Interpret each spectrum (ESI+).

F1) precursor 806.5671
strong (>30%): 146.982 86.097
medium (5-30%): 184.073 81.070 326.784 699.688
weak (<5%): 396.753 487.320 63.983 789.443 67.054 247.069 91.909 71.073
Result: Assigned ions: 487.320 C26H48O6P+, 146.982 C2H5NaO4P+, 86.097 C5H12N+, 81.070 C6H9+, 67.054 C5H7+. Best ion formula, uncertain: C44H82NNaO8P+. Estimated probability 0.60. Retention time: 8.9 min.

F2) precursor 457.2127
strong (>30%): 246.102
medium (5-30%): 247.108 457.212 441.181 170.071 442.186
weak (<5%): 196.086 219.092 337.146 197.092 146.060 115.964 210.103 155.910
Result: Fragment formulas: 441.181 C28H21N6+, 246.102 C16H12N3+, 170.071 C10H8N3+. Tentatively Sudan Black B, CC1(C)Nc2cccc3c(N=Nc4ccc(N=Nc5ccccc5)c5ccccc45)ccc(c23)N1 (C29H24N6, [M+H]+). Estimated probability 0.68. Retention time: 8.9 min.
Chance of each structure for C29H24N6 [M+H]+: Sudan Black B, CC1(C)Nc2cccc3c(N=Nc4ccc(N=Nc5ccccc5)c5ccccc45)ccc(c23)N1 (0.68); CC1(C)Nc2cccc3ccc(N=Nc4ccc(N=Nc5ccccc5)c5ccccc45)c(c23)N1 (0.08); other (0.24)

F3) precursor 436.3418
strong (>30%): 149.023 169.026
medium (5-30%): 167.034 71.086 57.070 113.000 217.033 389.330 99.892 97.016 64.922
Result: Assigned ions: 167.034 C8H7O4+, 149.023 C8H5O3+, 71.086 C5H11+, 57.070 C4H9+. Ion C26H46NO4+, likely [M+NH4]+ of C26H42O4; structure open. Estimated probability 0.88. Retention time: 9.1 min.
Chance of each structure for C26H42O4 [M+NH4]+: Dinonyl phthalate, CCCCCCCCCOC(=O)c1ccccc1C(=O)OCCCCCCCCC (0.11); Octyl decyl phthalate, CCCCCCCCCCOC(=O)c1ccccc1C(=O)OCCCCCCCC (0.05); 1-O-heptyl 2-O-undecyl benzene-1,2-dicarboxylate, CCCCCCCCCCCOC(=O)c1ccccc1C(=O)OCCCCCCC (0.04); bis(2-ethylheptyl) benzene-1,2-dicarboxylate, CCCCCC(CC)COC(=O)c1ccccc1C(=O)OCC(CC)CCCCC (0.03); other (0.77)

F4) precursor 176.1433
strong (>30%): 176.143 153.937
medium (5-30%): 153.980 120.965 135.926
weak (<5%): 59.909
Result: Best ion formula, uncertain: C12H18N+. Retention time: 9.1 min.

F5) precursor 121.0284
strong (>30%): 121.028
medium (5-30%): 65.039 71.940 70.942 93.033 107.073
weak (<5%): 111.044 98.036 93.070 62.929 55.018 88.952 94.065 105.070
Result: Losses from the precursor: CO to 93.033. Assigned ions: 93.033 C6H5O+, 65.039 C5H5+. Likely Salicylic acid, O=C(O)c1ccccc1O (C7H6O3, [M+H-H2O]+). Retention time: 9.1 min.

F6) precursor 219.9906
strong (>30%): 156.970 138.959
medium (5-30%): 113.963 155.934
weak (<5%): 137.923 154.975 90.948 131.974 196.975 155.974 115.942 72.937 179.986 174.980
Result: Reads as inorganic or metal-containing ion. Estimated probability 0.65. Retention time: 9.1 min.

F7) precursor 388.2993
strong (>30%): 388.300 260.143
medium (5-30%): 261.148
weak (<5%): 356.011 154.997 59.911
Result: Best ion formula, uncertain: C28H38N+. Estimated probability 0.72. Retention time: 9.3 min.
Chance of each structure for C28H37N [M+H]+: CCCCCCCC(C)C1c2c(ccc3c2CCC3)Nc2ccc3c(c21)CCC3 (0.11); other (0.89)

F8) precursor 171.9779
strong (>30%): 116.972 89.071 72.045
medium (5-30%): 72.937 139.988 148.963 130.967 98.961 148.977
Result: Unassigned. Retention time: 9.6 min.

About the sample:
Source: Mus musculus
Mass spectrometer: Q Exactive
Preparation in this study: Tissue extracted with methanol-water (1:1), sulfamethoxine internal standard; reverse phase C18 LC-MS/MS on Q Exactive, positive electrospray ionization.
Sample: method: C18 reverse phase, positive ESI, Q Exactive; extract: methanol-water (1:1); material: vagina; sex: female
Title: ABX 3D Mouse Plates 17-21
Repository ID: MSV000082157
